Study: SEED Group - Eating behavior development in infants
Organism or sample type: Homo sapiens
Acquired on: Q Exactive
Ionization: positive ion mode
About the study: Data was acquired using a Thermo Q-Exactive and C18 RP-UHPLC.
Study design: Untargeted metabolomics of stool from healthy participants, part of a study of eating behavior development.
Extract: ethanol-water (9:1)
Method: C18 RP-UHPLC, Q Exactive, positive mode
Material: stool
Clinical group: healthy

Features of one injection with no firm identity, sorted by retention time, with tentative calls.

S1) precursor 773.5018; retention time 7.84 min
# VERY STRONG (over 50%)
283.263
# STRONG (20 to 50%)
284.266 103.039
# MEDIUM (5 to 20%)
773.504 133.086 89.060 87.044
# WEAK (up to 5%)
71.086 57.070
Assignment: Ion formula probably C39H74NaO13+. This ion alone may not settle the call. (p = 0.72).
Fragment ions: 773.504: C39H74NaO13+ precursor | 283.263: C18H35O2+ | 103.039: C4H7O3+ | 89.060: C4H9O2+ | 87.044: C4H7O2+ | 71.086: C5H11+ | 57.070: C4H9+

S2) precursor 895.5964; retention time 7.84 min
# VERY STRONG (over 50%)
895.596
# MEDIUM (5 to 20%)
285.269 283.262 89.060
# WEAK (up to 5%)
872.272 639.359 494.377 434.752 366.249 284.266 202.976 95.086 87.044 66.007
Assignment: Ion formula probably C44H88NaO16+. This ion alone may not settle the call.

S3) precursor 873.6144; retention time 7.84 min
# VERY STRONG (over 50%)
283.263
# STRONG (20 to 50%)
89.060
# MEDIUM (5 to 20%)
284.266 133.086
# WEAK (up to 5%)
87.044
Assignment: Tentatively CCCCCCCCCCCCCCCC(=O)OCCOCCOCCOCCOCCOCCOCCOCCOCCOCCOCCOCCOCCOCCO or a related isomer (C44H88O16, [M+H]+). (p = 0.63).
Structure candidates for C44H88O16 [M+H]+, most likely first: CCCCCCCCCCCCCCCC(=O)OCCOCCOCCOCCOCCOCCOCCOCCOCCOCCOCCOCCOCCOCCO: 0.63 | not listed: 0.37
Fragment ions: 283.263: C18H35O2+ | 89.060: C4H9O2+ | 87.044: C4H7O2+

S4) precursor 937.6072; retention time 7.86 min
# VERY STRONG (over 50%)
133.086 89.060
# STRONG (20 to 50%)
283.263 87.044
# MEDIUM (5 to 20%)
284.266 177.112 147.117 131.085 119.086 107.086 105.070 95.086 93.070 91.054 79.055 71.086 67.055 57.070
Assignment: Low-mass fragments fit 147.117 C11H15+, 131.085 C10H11+, 119.086 C9H11+, 107.086 C8H11+, 105.070 C8H9+, 95.086 C7H11+, 93.070 C7H9+, 91.054 C7H7+, 89.060 C4H9O2+, 87.044 C4H7O2+, 79.055 C6H7+, 71.086 C5H11+, 67.055 C5H7+, 57.070 C4H9+. Possible markers: 89.060 (polyethylene glycol unit). No confident formula. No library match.

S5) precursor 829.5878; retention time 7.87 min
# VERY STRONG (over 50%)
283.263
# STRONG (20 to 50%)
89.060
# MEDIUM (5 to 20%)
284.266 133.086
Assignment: Tentatively CCCCCCCCCCCCCCCC(=O)OCCOCCOCCOCCOCCOCCOCCOCCOCCOCCOCCOCCOCCO or a related isomer (C42H84O15, [M+H]+). (p = 0.66).
Structure candidates for C42H84O15 [M+H]+, most likely first: CCCCCCCCCCCCCCCC(=O)OCCOCCOCCOCCOCCOCCOCCOCCOCCOCCOCCOCCOCCO: 0.66 | not listed: 0.34
Fragment ions: 283.263: C18H35O2+ | 89.060: C4H9O2+

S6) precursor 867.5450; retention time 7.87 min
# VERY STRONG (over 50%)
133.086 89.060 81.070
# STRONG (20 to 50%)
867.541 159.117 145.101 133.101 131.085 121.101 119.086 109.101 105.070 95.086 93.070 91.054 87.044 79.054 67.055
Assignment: Low-mass fragments fit 159.117 C12H15+, 145.101 C11H13+, 131.085 C10H11+, 121.101 C9H13+, 119.086 C9H11+, 109.101 C8H13+, 105.070 C8H9+, 95.086 C7H11+, 93.070 C7H9+, 91.054 C7H7+, 89.060 C4H9O2+, 87.044 C4H7O2+, 81.070 C6H9+, 79.054 C6H7+, 67.055 C5H7+. Possible markers: 91.054 (benzyl or tropylium), 89.060 (polyethylene glycol unit). No confident formula. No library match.

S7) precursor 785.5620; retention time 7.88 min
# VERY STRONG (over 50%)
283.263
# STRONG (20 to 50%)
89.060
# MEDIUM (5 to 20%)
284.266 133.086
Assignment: Likely CCCCCCCCCCCCCCCC(=O)OCCOCCOCCOCCOCCOCCOCCOCCOCCOCCOCCOCCO or a close isomer (C40H80O14, [M+H]+). (p = 0.72).
Structure candidates for C40H80O14 [M+H]+, most likely first: CCCCCCCCCCCCCCCC(=O)OCCOCCOCCOCCOCCOCCOCCOCCOCCOCCOCCOCCO: 0.72 | not listed: 0.28
Fragment ions: 283.263: C18H35O2+ | 89.060: C4H9O2+

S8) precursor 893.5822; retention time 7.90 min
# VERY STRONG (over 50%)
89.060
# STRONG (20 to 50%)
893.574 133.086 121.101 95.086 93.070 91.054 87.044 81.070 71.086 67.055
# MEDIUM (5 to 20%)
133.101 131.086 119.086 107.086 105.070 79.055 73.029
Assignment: Ion formula probably C44H86NaO16+. This ion alone may not settle the call. (p = 0.72).
Fragment ions: 893.574: C44H86NaO16+ precursor | 131.086: C10H11+ | 121.101: C9H13+ | 119.086: C9H11+ | 107.086: C8H11+ | 105.070: C8H9+ | 95.086: C7H11+ | 93.070: C7H9+ | 91.054: C7H7+ | 89.060: C4H9O2+ | 87.044: C4H7O2+ | 81.070: C6H9+ | 79.055: C6H7+ | 73.029: C3H5O2+ | 71.086: C5H11+ | 67.055: C5H7+

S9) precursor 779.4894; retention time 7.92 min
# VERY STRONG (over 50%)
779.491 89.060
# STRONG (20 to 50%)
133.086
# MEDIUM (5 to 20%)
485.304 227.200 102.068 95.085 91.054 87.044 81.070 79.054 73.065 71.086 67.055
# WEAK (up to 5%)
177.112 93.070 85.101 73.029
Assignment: Low-mass fragments fit 95.085 C7H11+, 93.070 C7H9+, 91.054 C7H7+, 89.060 C4H9O2+, 87.044 C4H7O2+, 85.101 C6H13+, 81.070 C6H9+, 79.054 C6H7+, 73.065 C4H9O+, 73.029 C3H5O2+, 71.086 C5H11+, 67.055 C5H7+. Possible markers: 89.060 (polyethylene glycol unit). No confident formula. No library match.

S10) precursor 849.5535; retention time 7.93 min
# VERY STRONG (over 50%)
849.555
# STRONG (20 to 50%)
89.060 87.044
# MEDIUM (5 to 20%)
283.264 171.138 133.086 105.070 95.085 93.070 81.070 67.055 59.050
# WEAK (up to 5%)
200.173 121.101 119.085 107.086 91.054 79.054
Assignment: Tentatively CCCCCCCCCC(=O)OCCOCCOCCOCCOCCOCCOCCOCCOCCOCCOCCOCCOC(=O)CCCCCCC or a related isomer (C42H82O15, [M+Na]+). This ion alone may not settle the call. (p = 0.51).
Fragment ions: 849.555: C42H82NaO15+ precursor | 283.264: C18H35O2+ | 171.138: C10H19O2+ | 121.101: C9H13+ | 119.085: C9H11+ | 107.086: C8H11+ | 105.070: C8H9+ | 95.085: C7H11+ | 93.070: C7H9+ | 91.054: C7H7+ | 89.060: C4H9O2+ | 87.044: C4H7O2+ | 81.070: C6H9+ | 79.054: C6H7+ | 67.055: C5H7+ | 59.050: C3H7O+

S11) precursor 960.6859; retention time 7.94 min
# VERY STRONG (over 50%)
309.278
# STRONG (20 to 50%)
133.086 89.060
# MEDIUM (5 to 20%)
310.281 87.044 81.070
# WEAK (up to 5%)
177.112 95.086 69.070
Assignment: Low-mass fragments fit 89.060 C4H9O2+, 87.044 C4H7O2+, 81.070 C6H9+. Possible markers: 89.060 (polyethylene glycol unit). No confident formula. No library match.

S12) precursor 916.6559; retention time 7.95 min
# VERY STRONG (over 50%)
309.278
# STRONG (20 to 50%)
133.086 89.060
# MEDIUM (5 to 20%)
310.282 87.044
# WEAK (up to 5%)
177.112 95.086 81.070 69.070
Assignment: Likely CCCCCCCCC=CCCCCCCCC(=O)OCCOCCOCCOCCOCCOCCOCCOCCOCCOCCOCCOCCOCCOCCO or a close isomer (C46H90O16, [M+NH4]+). (p = 0.74).
Structure candidates for C46H90O16 [M+NH4]+, most likely first: CCCCCCCCC=CCCCCCCCC(=O)OCCOCCOCCOCCOCCOCCOCCOCCOCCOCCOCCOCCOCCOCCO: 0.74 | not listed: 0.26
Fragment ions: 309.278: C20H37O2+ | 177.112: C8H17O4+ | 95.086: C7H11+ | 89.060: C4H9O2+ | 87.044: C4H7O2+ | 81.070: C6H9+ | 69.070: C5H9+

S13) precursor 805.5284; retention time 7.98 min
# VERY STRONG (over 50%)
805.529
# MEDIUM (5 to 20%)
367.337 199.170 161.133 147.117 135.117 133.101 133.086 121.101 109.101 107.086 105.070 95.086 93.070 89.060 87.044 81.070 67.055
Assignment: Tentatively CCCCCCCCCCCC(=O)OCCOCCOCCOCCOCCOCCOCCOCCOCCOCCOCCOC(=O)CCCCC or a related isomer (C40H78O14, [M+Na]+). This ion alone may not settle the call. (p = 0.51).
Fragment ions: 805.529: C40H78NaO14+ precursor | 367.337: C27H43+ | 199.170: C12H23O2+ | 161.133: C12H17+ | 147.117: C11H15+ | 135.117: C10H15+ | 121.101: C9H13+ | 109.101: C8H13+ | 107.086: C8H11+ | 105.070: C8H9+ | 95.086: C7H11+ | 93.070: C7H9+ | 89.060: C4H9O2+ | 87.044: C4H7O2+ | 81.070: C6H9+ | 67.055: C5H7+

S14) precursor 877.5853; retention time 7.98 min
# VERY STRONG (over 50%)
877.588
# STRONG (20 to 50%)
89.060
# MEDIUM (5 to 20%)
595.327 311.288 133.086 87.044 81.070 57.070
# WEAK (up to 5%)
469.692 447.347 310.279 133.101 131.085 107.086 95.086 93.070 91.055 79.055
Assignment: Ion formula probably C44H86NaO15+. This ion alone may not settle the call. (p = 0.69).
Fragment ions: 877.588: C44H86NaO15+ precursor | 447.347: C28H47O4+ | 131.085: C10H11+ | 107.086: C8H11+ | 95.086: C7H11+ | 93.070: C7H9+ | 91.055: C7H7+ | 89.060: C4H9O2+ | 87.044: C4H7O2+ | 81.070: C6H9+ | 79.055: C6H7+ | 57.070: C4H9+

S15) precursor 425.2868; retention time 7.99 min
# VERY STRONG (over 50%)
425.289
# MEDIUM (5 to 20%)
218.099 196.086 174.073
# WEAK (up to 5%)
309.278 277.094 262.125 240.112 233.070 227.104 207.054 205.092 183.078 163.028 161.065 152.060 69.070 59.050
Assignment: Low-mass fragments fit 69.070 C5H9+, 59.050 C3H7O+. No confident formula. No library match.
